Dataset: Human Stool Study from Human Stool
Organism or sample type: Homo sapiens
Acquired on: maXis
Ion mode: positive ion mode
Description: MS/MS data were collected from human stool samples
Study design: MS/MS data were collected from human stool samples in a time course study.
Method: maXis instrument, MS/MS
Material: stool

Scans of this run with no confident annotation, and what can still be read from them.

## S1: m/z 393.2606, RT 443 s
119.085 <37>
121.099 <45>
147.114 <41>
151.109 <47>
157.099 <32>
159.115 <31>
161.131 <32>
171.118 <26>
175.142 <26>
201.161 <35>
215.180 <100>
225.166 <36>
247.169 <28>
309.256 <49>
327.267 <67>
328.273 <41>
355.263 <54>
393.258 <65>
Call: Fragments with one fitting formula: 119.085 C9H11+.

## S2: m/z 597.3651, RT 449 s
126.090 <3>
180.102 <100> "C10H14NO2+"
181.105 <14>
182.107 <4>
303.171 <4>
304.183 <2>
305.186 <11> "C17H25N2O3+"
342.184 <2>
345.180 <2>
346.045 <2>
470.267 <4>
498.434 <3>
595.382 <2>
Call: Ion formula probably C33H49N4O6+. (p = 0.73)

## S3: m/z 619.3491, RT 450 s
126.092 <17> "C7H12NO+"
148.072 <17> "C4H10N3O3+"
170.061 <13> "C11H8NO+"
202.084 <64> "C10H13NNaO2+"
285.120 <14>
296.234 <13>
300.154 <13> "C11H23N3NaO5+"
315.165 <100>
316.165 <17>
325.224 <13>
327.171 <39>
332.183 <14>
369.682 <14>
413.161 <13>
540.008 <43>
553.110 <13>
587.277 <18>
619.353 <26> "precursor"
Call: Likely Stercobilinogen, CCC1C(=O)NC(Cc2[nH]c(Cc3[nH]c(CC4NC(=O)C(C)C4CC)c(C)c3CCC(=O)O)c(CCC(=O)O)c2C)C1C (C33H48N4O6, [M+Na]+). A better scan would help confirm this. (p = 0.71).
Candidates for C33H48N4O6 [M+Na]+, with the chance of each: Stercobilinogen, CCC1C(=O)NC(Cc2[nH]c(Cc3[nH]c(CC4NC(=O)C(C)C4CC)c(C)c3CCC(=O)O)c(CCC(=O)O)c2C)C1C: 71%; none of these: 29%

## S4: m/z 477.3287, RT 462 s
135.080 <7> "C9H11O+"
141.066 <100> "C6H9N2O2+"
142.071 <10>
149.090 <6>
150.097 <6>
151.074 <10>
152.081 <9>
171.120 <6>
210.162 <5>
287.133 <5>
290.215 <6>
297.118 <6>
336.186 <6>
413.268 <6> "C26H37O4+ (loss of CH8N2O)"
417.177 <5>
417.312 <33> "C25H41N2O3+ (loss of C2H4O2)"
418.313 <10>
477.331 <70> "precursor"
Call: Ion formula probably C27H45N2O5+. A better scan would help confirm this. (p = 0.75)

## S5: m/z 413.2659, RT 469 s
105.076 <10>
107.087 <17>
119.087 <100> "C9H11+"
121.102 <9> "C9H13+"
133.099 <10>
135.084 <12>
135.119 <15>
145.102 <10> "C11H13+"
147.117 <21> "C11H15+"
155.013 <13>
159.117 <9> "C12H15+"
163.149 <10> "C12H19+"
175.151 <12>
211.146 <9>
261.185 <9>
357.276 <29> "C22H38NaO2+ (loss of C2O2)"
411.247 <14>
413.265 <99> "precursor"
Call: Tentatively Apocholic acid, CC(CCC(=O)O)C1CCC2=C3CCC4CC(O)CCC4(C)C3CC(O)C21C or a related isomer (C24H38O4, [M+Na]+). Likely class: Steroids and steroid derivatives. (p = 0.51).
Candidates for C24H38O4 [M+Na]+, with the chance of each: Apocholic acid, CC(CCC(=O)O)C1CCC2=C3CCC4CC(O)CCC4(C)C3CC(O)C21C: 39%; 3beta,6beta-Dihydroxychol-4-en-24-oic Acid, CC(CCC(=O)O)C1CCC2C3CC(O)C4=CC(O)CCC4(C)C3CCC12C: 28%; 3beta,7beta-Dihydroxychol-5-en-24-oic Acid, CC(CCC(=O)O)C1CCC2C3C(O)C=C4CC(O)CCC4(C)C3CCC12C: 7%; none of these: 26%

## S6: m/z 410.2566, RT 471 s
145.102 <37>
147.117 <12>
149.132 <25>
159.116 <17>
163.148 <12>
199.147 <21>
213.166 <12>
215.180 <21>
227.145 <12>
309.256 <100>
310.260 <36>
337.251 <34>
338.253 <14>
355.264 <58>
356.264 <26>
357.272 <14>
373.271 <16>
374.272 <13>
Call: Fragments with one fitting formula: 163.148 C12H19+, 149.132 C11H17+, 147.117 C11H15+, 145.102 C11H13+.

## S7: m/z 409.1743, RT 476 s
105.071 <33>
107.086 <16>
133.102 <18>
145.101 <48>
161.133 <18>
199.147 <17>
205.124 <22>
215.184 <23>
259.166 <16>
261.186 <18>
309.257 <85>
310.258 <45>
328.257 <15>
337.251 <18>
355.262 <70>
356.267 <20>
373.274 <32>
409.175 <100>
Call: Fragments with one fitting formula: 161.133 C12H17+, 145.101 C11H13+, 133.102 C10H13+, 107.086 C8H11+.

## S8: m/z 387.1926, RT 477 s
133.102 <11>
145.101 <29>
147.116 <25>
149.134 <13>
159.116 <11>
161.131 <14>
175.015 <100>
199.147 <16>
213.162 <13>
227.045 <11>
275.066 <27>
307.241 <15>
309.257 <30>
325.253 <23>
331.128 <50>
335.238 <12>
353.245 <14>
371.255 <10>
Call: Fragments with one fitting formula: 145.101 C11H13+, 133.102 C10H13+.

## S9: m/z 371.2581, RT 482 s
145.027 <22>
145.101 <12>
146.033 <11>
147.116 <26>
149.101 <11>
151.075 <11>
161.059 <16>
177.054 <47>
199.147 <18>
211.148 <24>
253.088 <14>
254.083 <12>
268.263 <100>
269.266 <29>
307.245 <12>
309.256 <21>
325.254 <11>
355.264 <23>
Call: Ion formula probably C24H35O3+.

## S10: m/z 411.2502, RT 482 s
91.054 <4> "C7H7+"
103.055 <8> "C8H7+"
104.063 <8>
107.086 <11> "C8H11+"
117.071 <9>
119.087 <100> "C9H11+"
120.095 <5>
133.064 <11> "C7H10NaO+"
133.103 <4>
135.081 <17> "C9H11O+"
145.100 <7> "C11H13+"
147.112 <4>
155.073 <5>
199.150 <4> "C15H19+"
252.100 <4>
320.251 <4>
409.176 <9>
411.251 <57> "precursor"
Call: [M+Na]+ of C24H36O4; best candidate, uncertain: 3,12-Diketocholanic acid, CC(CCC(=O)O)C1CCC2C3CCC4CC(=O)CCC4(C)C3CC(=O)C12C. Likely class: Steroids and steroid derivatives. This ion alone may not settle the call. (p = 0.62)

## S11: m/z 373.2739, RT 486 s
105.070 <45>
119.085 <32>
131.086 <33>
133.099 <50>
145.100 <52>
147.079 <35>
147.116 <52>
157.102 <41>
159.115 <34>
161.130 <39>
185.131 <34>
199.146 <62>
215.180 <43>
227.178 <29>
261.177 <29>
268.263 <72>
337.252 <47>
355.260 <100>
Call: Composition C24H37O3+; not identified further.

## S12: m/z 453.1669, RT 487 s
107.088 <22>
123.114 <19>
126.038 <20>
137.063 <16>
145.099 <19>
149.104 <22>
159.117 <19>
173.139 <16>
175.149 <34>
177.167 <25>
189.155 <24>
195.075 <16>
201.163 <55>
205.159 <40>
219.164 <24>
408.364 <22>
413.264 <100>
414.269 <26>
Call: Fragments with one fitting formula: 173.139 C7H17N4O+, 159.117 C12H15+.

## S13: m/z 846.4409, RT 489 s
111.045 <4>
119.086 <75> "C9H11+"
120.090 <9>
129.057 <6>
135.081 <41> "C9H11O+"
147.066 <12> "C6H11O4+"
281.138 <33> "C15H21O5+"
295.115 <5>
300.110 <5> "C13H18NO7+"
367.147 <4> "C29H19+"
415.211 <88> "C24H31O6+"
416.213 <28>
417.216 <7>
432.237 <6> "C24H34NO6+"
433.256 <13> "C32H33O+"
435.271 <4>
437.195 <100> "C26H29O6+"
438.196 <4>
Call: Ion formula probably C48H64NO12+. This ion alone may not settle the call. (p = 0.71)

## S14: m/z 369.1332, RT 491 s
98.980 <10>
116.065 <12>
117.035 <20> "C8H5O+"
123.052 <12>
137.058 <16>
145.028 <42> "C9H5O2+"
149.139 <11>
151.072 <14>
161.060 <20> "C10H9O2+"
171.116 <13> "C13H15+"
177.055 <100> "C10H9O3+"
185.052 <11>
199.148 <10>
205.149 <11>
226.091 <14>
253.085 <30> "C16H13O3+"
263.084 <11>
285.112 <18> "C17H17O4+ (loss of C4H4O2)"
Call: C21H21O6+; most likely C21H20O6 as [M+H]+. No structure assigned. (p = 0.88).
Candidates for C21H20O6 [M+H]+, with the chance of each: COc1ccc(C=CC(=O)CC(=O)C=Cc2ccc(O)c(OC)c2)cc1O: 14%; curcumin, COc1cc(C=CC(=O)CC(=O)C=Cc2ccc(O)c(OC)c2)ccc1O: 8%; COc1ccc(C=CC(=O)CC(=O)C=Cc2cccc(O)c2OC)cc1O: 4%; 1,7-bis(3-hydroxy-4-methoxyphenyl)hepta-1,6-diene-3,5-dione, COc1ccc(C=CC(=O)CC(=O)C=Cc2ccc(OC)c(O)c2)cc1O: 4%; COc1cc(C=CC(=O)C=C(O)C=Cc2ccc(O)c(CO)c2)ccc1O: 4%; none of these: 66%

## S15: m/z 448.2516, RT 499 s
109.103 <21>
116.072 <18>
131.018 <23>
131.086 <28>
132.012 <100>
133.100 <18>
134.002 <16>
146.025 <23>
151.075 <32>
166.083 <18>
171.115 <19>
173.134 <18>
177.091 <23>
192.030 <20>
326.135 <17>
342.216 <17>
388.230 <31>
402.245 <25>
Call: Precursor loses C2H4O2 to 388.230. Fragments with one fitting formula: 173.134 C13H17+, 131.086 C10H11+.

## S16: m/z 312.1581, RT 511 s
112.077 <21> "C6H10NO+"
115.059 <25>
131.050 <19> "C9H7O+"
141.069 <97> "C11H9+"
142.073 <24>
157.064 <17> "C11H9O+"
159.043 <15> "C10H7O2+"
161.058 <14>
169.064 <100> "C12H9O+"
170.071 <22>
187.154 <10>
197.059 <40> "C13H9O2+"
199.076 <23> "C13H11O2+"
223.068 <10>
227.070 <60> "C14H11O3+ (loss of C5H11N)"
228.075 <13>
239.176 <13>
295.219 <10>
Call: [M+H]+ of C19H21NO3; best candidate, uncertain: Piperettine, O=C(C=CC=CC=Cc1ccc2c(c1)OCO2)N1CCCCC1. Likely class: Benzodioxoles. (p = 0.66).
Candidates for C19H21NO3 [M+H]+, with the chance of each: Piperettine, O=C(C=CC=CC=Cc1ccc2c(c1)OCO2)N1CCCCC1: 66%; none of these: 34%

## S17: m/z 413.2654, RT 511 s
91.054 <6> "C7H7+"
107.086 <14> "C8H11+"
111.047 <3>
117.071 <5> "C9H9+"
119.087 <100> "C9H11+"
120.089 <11>
133.067 <6>
133.101 <3>
135.082 <19> "C9H11O+"
145.102 <3>
147.065 <2>
313.202 <2>
355.262 <2>
357.275 <4>
358.281 <4>
413.266 <13> "precursor"
Call: Tentatively 7alpha-hydroxy-3-oxo-5beta-cholan-24-oate, CC(CCC(=O)O)C1CCC2C3C(O)CC4CC(=O)CCC4(C)C3CCC12C or a related isomer (C24H38O4, [M+Na]+). (p = 0.54).
Candidates for C24H38O4 [M+Na]+, with the chance of each: 7alpha-hydroxy-3-oxo-5beta-cholan-24-oate, CC(CCC(=O)O)C1CCC2C3C(O)CC4CC(=O)CCC4(C)C3CCC12C: 25%; CC(CCC(=O)O)C1CCC2C3CC(=O)C4CC(O)CCC4(C)C3CCC12C: 17%; Apocholic acid, CC(CCC(=O)O)C1CCC2=C3CCC4CC(O)CCC4(C)C3CC(O)C21C: 13%; 3beta-Hydroxy-11-oxo-5beta-cholan-24-oic Acid, CC(CCC(=O)O)C1CCC2C3CCC4CC(O)CCC4(C)C3C(=O)CC12C: 7%; none of these: 38%

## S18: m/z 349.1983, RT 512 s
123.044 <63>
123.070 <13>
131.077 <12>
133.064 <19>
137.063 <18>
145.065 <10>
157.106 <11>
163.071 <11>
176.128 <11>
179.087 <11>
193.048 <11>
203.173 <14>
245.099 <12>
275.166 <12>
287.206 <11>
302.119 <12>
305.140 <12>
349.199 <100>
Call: Composition C18H30NaO5+; not identified further. This ion alone may not settle the call.

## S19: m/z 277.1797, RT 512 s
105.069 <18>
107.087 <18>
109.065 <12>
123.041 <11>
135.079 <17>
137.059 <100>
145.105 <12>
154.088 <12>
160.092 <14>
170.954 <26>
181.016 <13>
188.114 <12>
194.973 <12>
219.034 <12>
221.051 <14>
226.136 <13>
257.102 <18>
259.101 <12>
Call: Composition C17H25O3+; not identified further. Much of the strong signal is not assigned to this ion.

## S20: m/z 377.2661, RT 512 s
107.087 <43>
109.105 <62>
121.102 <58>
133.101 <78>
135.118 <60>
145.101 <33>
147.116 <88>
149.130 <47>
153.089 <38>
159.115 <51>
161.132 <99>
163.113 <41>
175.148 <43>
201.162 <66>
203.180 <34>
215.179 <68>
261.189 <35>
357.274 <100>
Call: Fragments with one fitting formula: 147.116 C11H15+, 145.101 C11H13+, 133.101 C10H13+, 121.102 C9H13+.

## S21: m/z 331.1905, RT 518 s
160.049 <15>
165.092 <15> "C10H13O2+"
173.059 <30> "C11H9O2+"
185.097 <19> "C13H13O+"
191.105 <35>
197.095 <37>
203.109 <14>
211.114 <14>
215.107 <100> "C14H15O2+"
216.111 <17>
225.126 <35> "C16H17O+"
229.122 <20> "C15H17O2+"
243.139 <30> "C16H19O2+ (loss of C4H8O2)"
245.153 <14> "C16H21O2+ (loss of C4H6O2)"
267.176 <25> "C19H23O+ (loss of CH2O2 + H2O)"
271.166 <20>
285.186 <65> "C19H25O2+ (loss of CH2O2)"
286.189 <13>
Call: [M+H]+ of C20H26O4; best candidate, uncertain: Carnosol, CC(C)c1cc2c(c(O)c1O)C13CCCC(C)(C)C1CC2OC3=O. Likely class: Prenol lipids. (p = 0.60).
Candidates for C20H26O4 [M+H]+, with the chance of each: Carnosol, CC(C)c1cc2c(c(O)c1O)C13CCCC(C)(C)C1CC2OC3=O: 60%; CC(C)c1cc2c(c(O)c1O)C1C3CCC(C)(C)C1CC2OC3=O: 5%; CC(C)c1cc(O)c2c(c1O)C1CC3C(C)(C)CCCC23C(=O)O1: 4%; CC(C)C1=CC(=O)C2=C(CCC3C(C)(C)CCCC23C(=O)O)C1=O: 3%; none of these: 28%

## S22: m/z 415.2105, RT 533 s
104.063 <7>
105.072 <6>
107.086 <12> "C8H11+"
117.072 <5>
119.086 <100> "C9H11+"
120.090 <14>
121.105 <4>
133.066 <10> "C9H9O+"
134.069 <4>
135.082 <8>
135.119 <5>
145.060 <15>
163.074 <8>
175.108 <5>
201.042 <5>
237.224 <6>
266.248 <9>
271.206 <5> "C19H27O+"
Call: C24H31O6+; most likely C24H30O6 as [M+H]+. No structure assigned. A better scan would help confirm this. (p = 0.75)

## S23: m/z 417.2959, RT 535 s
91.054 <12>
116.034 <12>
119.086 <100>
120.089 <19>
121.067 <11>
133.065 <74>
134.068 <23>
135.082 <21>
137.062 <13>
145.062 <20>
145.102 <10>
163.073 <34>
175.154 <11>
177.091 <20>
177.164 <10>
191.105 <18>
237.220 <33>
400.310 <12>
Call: Fragments with one fitting formula: 145.102 C11H13+, 119.086 C9H11+, 116.034 C4H6NO3+, 91.054 C7H7+.

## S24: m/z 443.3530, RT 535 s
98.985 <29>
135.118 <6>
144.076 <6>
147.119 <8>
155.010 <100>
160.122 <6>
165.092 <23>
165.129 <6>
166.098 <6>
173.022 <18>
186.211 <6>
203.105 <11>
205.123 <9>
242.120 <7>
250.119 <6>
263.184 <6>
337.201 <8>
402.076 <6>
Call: Fragments with one fitting formula: 165.129 C11H17O+, 165.092 C10H13O2+, 144.076 C5H10N3O2+, 135.118 C10H15+.

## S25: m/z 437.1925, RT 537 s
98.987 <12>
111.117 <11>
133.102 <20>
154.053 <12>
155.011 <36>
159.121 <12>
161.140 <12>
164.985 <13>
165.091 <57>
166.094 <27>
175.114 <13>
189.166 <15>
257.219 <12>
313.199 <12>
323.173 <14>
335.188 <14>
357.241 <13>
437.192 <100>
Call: Fragments with one fitting formula: 161.140 C6H17N4O+, 133.102 C10H13+, 111.117 C8H15+.
